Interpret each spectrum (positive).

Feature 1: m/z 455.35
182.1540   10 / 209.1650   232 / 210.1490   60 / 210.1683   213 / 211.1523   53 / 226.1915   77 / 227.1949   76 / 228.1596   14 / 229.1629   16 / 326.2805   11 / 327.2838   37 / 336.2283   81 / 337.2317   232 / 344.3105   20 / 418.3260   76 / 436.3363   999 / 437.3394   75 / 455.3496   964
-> Best ion formula, uncertain: C24H45N4O4+. What was isolated is the M+2 isotope of that ion. Elutes at 2247 s.

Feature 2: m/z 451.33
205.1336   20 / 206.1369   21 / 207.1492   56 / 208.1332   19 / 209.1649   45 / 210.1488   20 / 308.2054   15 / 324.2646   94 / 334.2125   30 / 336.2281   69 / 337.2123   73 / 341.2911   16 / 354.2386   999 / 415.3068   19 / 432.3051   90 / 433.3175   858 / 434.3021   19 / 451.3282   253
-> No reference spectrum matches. Formula: undetermined. Elutes at 2268 s.

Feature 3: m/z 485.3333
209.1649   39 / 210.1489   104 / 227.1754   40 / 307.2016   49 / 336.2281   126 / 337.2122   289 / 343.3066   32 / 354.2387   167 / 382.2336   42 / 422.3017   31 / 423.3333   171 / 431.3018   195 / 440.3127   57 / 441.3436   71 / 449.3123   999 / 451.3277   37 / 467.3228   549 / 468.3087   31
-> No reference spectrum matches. Formula: undetermined. Elutes at 2273 s.

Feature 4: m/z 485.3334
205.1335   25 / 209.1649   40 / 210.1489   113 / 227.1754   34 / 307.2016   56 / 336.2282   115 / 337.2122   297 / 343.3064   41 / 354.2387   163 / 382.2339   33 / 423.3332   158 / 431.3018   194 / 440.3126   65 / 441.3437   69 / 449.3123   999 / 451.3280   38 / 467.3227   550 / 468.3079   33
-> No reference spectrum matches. Formula: undetermined. Elutes at 2312 s.

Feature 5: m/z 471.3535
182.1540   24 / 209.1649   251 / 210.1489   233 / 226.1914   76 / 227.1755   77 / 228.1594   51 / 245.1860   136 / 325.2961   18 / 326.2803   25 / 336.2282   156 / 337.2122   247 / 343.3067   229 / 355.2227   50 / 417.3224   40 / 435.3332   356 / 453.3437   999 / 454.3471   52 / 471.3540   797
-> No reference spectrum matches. Formula: undetermined. Elutes at 2325 s.

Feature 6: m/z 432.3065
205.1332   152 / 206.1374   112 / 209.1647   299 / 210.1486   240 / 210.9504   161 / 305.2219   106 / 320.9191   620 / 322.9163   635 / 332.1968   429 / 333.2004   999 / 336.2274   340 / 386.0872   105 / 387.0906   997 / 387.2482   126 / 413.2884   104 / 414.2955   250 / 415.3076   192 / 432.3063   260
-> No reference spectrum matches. Formula: undetermined. Elutes at 2331 s.

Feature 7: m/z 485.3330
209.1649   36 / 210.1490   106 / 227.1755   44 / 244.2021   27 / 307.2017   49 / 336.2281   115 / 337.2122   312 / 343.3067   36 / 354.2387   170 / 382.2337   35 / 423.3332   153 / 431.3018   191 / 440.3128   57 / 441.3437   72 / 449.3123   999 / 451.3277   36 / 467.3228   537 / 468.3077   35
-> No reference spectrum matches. Formula: undetermined. Elutes at 2345 s.

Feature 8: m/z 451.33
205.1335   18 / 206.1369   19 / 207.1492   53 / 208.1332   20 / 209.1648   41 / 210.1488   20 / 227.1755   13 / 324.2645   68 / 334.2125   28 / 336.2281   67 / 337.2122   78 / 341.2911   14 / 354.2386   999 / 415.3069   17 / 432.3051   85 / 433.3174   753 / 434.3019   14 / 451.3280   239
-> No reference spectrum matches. Formula: undetermined. Elutes at 2372 s.

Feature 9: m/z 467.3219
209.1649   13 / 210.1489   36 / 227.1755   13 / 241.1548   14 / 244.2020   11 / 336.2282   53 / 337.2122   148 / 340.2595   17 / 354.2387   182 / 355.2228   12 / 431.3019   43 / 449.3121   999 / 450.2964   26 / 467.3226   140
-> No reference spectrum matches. Formula: undetermined. Elutes at 2385 s.

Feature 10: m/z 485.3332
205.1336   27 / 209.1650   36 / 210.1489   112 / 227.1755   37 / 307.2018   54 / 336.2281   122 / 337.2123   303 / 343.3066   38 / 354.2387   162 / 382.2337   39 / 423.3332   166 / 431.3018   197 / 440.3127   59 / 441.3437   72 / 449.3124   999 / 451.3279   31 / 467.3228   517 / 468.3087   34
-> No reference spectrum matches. Formula: undetermined. Elutes at 2412 s.

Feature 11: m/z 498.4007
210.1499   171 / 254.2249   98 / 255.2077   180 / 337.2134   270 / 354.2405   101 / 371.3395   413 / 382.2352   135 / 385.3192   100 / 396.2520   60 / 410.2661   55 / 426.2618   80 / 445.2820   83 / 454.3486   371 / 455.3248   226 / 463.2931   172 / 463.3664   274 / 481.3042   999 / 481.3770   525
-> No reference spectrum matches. Formula: undetermined. Elutes at 2428 s.

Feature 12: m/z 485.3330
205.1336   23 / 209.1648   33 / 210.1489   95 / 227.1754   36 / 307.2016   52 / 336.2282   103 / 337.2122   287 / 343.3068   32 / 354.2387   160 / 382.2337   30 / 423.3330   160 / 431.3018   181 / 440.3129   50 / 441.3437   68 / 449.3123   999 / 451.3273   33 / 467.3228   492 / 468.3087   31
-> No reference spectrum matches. Formula: undetermined. Elutes at 2443 s.

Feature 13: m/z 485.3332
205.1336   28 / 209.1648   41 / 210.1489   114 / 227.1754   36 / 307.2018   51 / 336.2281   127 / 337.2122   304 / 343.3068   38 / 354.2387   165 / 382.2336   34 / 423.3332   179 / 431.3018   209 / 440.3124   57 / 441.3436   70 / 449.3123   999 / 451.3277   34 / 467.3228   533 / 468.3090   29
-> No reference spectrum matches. Formula: undetermined. Elutes at 2482 s.

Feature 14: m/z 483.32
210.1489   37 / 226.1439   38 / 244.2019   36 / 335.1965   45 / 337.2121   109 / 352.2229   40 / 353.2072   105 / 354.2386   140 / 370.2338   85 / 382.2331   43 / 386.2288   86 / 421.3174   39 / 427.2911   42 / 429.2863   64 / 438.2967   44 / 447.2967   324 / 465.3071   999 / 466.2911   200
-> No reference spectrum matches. Formula: undetermined. Elutes at 2495 s.

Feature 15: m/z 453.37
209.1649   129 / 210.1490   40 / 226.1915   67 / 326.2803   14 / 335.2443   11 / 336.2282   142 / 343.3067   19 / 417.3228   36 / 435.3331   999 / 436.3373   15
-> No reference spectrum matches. Formula: undetermined. Elutes at 2524 s.

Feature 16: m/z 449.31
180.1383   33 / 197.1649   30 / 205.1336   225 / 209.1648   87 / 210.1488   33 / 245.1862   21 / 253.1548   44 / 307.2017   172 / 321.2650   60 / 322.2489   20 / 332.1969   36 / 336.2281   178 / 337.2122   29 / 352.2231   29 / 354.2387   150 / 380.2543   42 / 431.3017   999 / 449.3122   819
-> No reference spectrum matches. Formula: undetermined. Elutes at 2525 s.

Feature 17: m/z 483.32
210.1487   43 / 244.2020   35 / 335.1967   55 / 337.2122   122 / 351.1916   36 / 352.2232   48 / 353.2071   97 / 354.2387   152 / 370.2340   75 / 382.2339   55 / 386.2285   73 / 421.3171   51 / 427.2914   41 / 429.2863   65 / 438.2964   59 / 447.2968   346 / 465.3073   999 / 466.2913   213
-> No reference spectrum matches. Formula: undetermined. Elutes at 2533 s.

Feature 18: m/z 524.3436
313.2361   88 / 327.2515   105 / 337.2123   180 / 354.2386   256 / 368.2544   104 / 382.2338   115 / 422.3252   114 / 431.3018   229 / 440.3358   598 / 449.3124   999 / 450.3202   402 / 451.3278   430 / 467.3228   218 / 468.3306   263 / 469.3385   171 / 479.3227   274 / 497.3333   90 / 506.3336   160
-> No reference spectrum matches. Formula: undetermined. Elutes at 2543 s.

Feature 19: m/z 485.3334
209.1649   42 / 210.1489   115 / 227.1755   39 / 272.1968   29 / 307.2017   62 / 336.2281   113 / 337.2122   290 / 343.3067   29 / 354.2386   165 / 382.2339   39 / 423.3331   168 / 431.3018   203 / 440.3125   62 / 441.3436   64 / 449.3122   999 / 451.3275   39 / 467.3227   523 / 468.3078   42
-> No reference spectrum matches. Formula: undetermined. Elutes at 2549 s.

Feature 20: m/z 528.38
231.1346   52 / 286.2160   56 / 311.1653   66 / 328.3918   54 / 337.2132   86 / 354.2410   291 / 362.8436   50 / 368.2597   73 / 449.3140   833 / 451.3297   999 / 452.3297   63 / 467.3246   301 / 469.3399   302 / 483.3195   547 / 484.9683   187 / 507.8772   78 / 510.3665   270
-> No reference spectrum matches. Formula: undetermined. Elutes at 2571 s.

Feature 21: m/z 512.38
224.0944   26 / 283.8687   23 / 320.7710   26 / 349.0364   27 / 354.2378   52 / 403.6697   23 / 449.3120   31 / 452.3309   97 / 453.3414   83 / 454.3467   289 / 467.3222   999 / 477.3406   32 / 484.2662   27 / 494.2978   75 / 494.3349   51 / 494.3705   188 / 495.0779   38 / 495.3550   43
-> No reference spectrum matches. Formula: undetermined. Elutes at 2619 s.

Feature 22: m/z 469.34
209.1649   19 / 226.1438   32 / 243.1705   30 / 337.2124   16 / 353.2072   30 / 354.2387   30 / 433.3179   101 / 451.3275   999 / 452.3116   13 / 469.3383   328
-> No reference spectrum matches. Formula: undetermined. Elutes at 2623 s.

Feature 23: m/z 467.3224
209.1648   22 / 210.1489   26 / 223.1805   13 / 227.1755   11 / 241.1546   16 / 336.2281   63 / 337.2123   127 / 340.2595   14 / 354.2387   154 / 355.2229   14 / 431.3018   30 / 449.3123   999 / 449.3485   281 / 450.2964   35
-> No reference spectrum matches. Formula: undetermined. Elutes at 2672 s.

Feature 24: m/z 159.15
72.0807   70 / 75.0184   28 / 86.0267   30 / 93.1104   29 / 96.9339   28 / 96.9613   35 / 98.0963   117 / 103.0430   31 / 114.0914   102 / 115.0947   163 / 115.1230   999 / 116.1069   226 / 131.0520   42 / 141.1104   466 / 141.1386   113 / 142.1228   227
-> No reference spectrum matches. Formula: undetermined. Low-mass fragments fit 141.1386 C8H17N2+, 115.1230 C6H15N2+, 98.0963 C6H12N+, 72.0807 C4H10N+. Elutes at 2706 s.

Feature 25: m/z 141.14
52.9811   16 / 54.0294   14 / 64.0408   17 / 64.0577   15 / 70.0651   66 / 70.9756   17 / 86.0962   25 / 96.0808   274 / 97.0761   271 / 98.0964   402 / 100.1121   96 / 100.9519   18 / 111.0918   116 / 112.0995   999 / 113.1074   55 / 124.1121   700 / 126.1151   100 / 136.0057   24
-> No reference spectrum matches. Formula: undetermined. Low-mass fragments fit 124.1121 C8H14N+, 113.1074 C6H13N2+, 111.0918 C6H11N2+, 100.1121 C6H14N+, 98.0964 C6H12N+, 97.0761 C5H9N2+, 96.0808 C6H10N+, 70.0651 C4H8N+. Elutes at 2735 s.

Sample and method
Source given for the study: environmental samples
Mass spectrometer: LTQ Orbitrap Velos Pro
This injection: treatment: DBNPA biocide; time: day 7; microcosm type: biotic; health: hydraulic fracturing unimpacted; material: stream water; setting: West Elk stream
Project: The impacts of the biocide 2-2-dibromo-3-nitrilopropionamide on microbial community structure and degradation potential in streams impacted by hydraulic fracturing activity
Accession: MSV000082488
